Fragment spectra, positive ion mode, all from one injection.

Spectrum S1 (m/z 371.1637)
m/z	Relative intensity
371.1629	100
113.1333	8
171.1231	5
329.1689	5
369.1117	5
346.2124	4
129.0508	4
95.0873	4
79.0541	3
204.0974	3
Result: By mass alone: 171.1231 C7H15N4O+, 79.0541 C6H7+. Retention time: 3.8 min.

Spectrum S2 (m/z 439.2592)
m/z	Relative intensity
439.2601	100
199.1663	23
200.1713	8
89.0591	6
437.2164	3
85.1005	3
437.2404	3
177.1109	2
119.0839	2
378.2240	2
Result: By mass alone: 89.0591 C4H9O2+, 85.1005 C6H13+. Retention time: 3.8 min.

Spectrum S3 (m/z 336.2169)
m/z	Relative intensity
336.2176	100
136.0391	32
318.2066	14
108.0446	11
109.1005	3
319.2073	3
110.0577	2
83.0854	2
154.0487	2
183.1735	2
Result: [M+H]+ of C19H29NO4; a weak lead is 5-(dodecanoylamino)-2-hydroxybenzoic acid, CCCCCCCCCCCC(=O)Nc1ccc(O)c(C(=O)O)c1 or something close to it. Retention time: 5.1 min.
Ranked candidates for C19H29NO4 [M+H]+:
- 5-(dodecanoylamino)-2-hydroxybenzoic acid, CCCCCCCCCCCC(=O)Nc1ccc(O)c(C(=O)O)c1, p=0.62
- none of these, p=0.38
Annotated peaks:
- 83.0854: C6H11+
- 108.0446: C6H6NO+
- 109.1005: C8H13+
- 136.0391: C7H6NO2+
- 154.0487: C7H8NO3+
- 183.1735: C12H23O+
- 318.2066: C19H28NO3+
- 336.2176: C19H30NO4+ (precursor)

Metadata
Species: Homo sapiens
Acquired on: maXis
Preparation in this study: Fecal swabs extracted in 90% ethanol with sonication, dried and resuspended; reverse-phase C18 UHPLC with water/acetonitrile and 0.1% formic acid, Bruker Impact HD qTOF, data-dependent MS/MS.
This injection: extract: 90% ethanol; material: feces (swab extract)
Data set: AMG 500 09202016
Tags: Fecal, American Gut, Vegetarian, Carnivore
